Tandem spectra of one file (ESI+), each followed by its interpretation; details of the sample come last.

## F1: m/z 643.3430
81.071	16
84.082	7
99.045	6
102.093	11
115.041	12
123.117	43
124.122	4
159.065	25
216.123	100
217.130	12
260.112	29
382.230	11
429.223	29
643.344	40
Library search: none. No formula scored well. By mass alone: 99.045 C5H7O2+. Observed at 4.4 min.

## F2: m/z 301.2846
240.232	100	C15H30NO+ (C2H7NO lost)
241.236	23
261.150	6
301.285	10	C17H37N2O2+ precursor
C17H37N2O2+; most likely C17H36N2O2 as [M+H]+. No structure assigned. This scan alone may not settle the call. Observed at 4.4 min.
Possible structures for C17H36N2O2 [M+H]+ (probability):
  lauramidopropyl dimethylamine oxide, CCCCCCCCCCCC(=O)NCCC[N+](C)(C)[O-] (0.25)
  something else (0.75)

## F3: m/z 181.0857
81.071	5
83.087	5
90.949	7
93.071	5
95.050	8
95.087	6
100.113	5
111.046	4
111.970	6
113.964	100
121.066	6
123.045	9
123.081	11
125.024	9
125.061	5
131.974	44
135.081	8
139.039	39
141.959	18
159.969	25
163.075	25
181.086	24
Ion formula probably C10H13O3+. Much of the strong signal is not assigned to this ion. Observed at 4.4 min.

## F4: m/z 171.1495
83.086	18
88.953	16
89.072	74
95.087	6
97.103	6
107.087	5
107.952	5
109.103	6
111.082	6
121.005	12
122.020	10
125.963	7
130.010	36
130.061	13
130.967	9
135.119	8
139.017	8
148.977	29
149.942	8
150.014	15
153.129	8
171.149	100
C9H19N2O+; most likely C9H18N2O as [M+H]+. No structure assigned. Observed at 4.5 min.

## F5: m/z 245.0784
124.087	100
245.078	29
The ion is C12H14NaO4+. Another ion of the same compound would help confirm this. Observed at 4.5 min.

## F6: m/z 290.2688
88.077	6
118.087	3	C5H12NO2+
122.081	8	C4H12NO3+
242.248	35	C15H32NO+ (CH4O2 lost)
243.251	7
272.261	1
290.269	100	C16H36NO3+ precursor
C16H36NO3+; most likely C16H35NO3 as [M+H]+. No structure assigned. Likely class: Organonitrogen compounds. Observed at 4.5 min.
Possible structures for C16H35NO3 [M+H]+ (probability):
  N,N-bis(2-hydroxyethyl)dodecan-1-amine oxide, CCCCCCCCCCCC[N+]([O-])(CCO)CCO (0.46)
  something else (0.54)

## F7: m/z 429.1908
119.086	34	C9H11+
133.065	100	C9H9O+
134.070	10
Ion formula probably C24H29O7+. Observed at 4.5 min.

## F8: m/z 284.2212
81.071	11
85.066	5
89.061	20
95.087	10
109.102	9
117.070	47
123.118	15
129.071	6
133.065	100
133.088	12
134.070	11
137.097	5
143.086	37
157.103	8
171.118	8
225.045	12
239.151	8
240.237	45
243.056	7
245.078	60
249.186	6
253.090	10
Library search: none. No formula scored well. By mass alone: 137.097 C9H13O+, 95.087 C7H11+. Observed at 4.5 min.

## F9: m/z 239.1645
81.071	6
89.060	10
95.086	8	C7H11+
107.087	5
109.102	100	C8H13+
110.105	8
121.103	6
123.082	5
123.118	5
133.087	6
135.082	8
137.096	73	C9H13O+
138.101	8
155.109	7
163.078	4
165.093	5
193.161	6
195.125	7
205.125	5
220.147	8
221.153	20	C14H21O2+ (H2O lost)
239.164	54	C14H23O3+ precursor
Ion formula probably C14H23O3+. This scan alone may not settle the call. Observed at 4.5 min.

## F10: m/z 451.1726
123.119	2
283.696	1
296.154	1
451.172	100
Ion formula probably C24H28NaO7+. Another ion of the same compound would help confirm this. Observed at 4.5 min.

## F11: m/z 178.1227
88.023	3
91.055	14	C7H7+ (C4H9NO lost)
95.087	2
119.049	49	C8H7O+ (C3H9N lost)
120.054	5
147.044	4
149.025	17
150.027	16
151.031	2
155.977	3
161.062	3
178.123	100	C11H16NO+ precursor
The ion is C11H16NO+. This scan alone may not settle the call. Observed at 4.5 min.

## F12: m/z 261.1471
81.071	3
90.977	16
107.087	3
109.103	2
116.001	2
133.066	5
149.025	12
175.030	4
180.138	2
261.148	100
Ion formula probably C16H21O3+. Another ion of the same compound would help confirm this. Observed at 4.5 min.

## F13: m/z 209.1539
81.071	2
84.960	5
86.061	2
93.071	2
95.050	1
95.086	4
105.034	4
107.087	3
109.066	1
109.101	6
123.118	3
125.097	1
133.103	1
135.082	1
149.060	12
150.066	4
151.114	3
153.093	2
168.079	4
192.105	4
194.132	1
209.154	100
The ion is C13H21O2+. This scan alone may not settle the call. Observed at 4.5 min.

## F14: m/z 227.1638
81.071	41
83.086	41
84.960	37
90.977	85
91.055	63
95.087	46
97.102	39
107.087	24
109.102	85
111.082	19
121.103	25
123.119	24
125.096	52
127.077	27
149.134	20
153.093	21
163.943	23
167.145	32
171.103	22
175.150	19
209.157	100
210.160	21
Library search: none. No formula scored well. By mass alone: 109.102 C8H13+, 97.102 C7H13+, 83.086 C6H11+. Observed at 4.5 min.

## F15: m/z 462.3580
84.082	2
102.093	11
123.118	3
133.066	9
149.061	3	C9H9O2+
202.109	2
210.115	3
219.175	21	C15H23O+
220.181	2
266.175	14	C15H24NO3+
267.182	2
306.207	2	C18H28NO3+
322.243	2
362.269	43	C22H36NO3+
363.272	12
372.252	2
462.357	100	C28H48NO4+ precursor
C28H48NO4+; most likely C28H47NO4 as [M+H]+. No structure assigned. This scan alone may not settle the call. Observed at 4.5 min.
Possible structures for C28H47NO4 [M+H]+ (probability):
  CC(C)(C)c1cc(CCC(=O)OCCN2C(C)(C)CC(O)CC2(C)C)cc(C(C)(C)C)c1O (in silico) (0.19)
  CC(C)(C)c1cc(CCC(=O)OC2CC(C)(C)N(CCO)C(C)(C)C2)cc(C(C)(C)C)c1O (0.03)
  CCCCc1cc(CCC(=O)OCCN2C(C)(C)CC(O)CC2(C)C)cc(CCCC)c1O (0.03)
  something else (0.75)

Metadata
Listed for the study as a whole: Homo sapiens, environmental samples
Instrument: Orbitrap (Q-Exactive)
Study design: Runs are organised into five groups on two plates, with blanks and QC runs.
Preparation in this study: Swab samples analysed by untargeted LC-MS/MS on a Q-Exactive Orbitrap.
Run details: material: swab
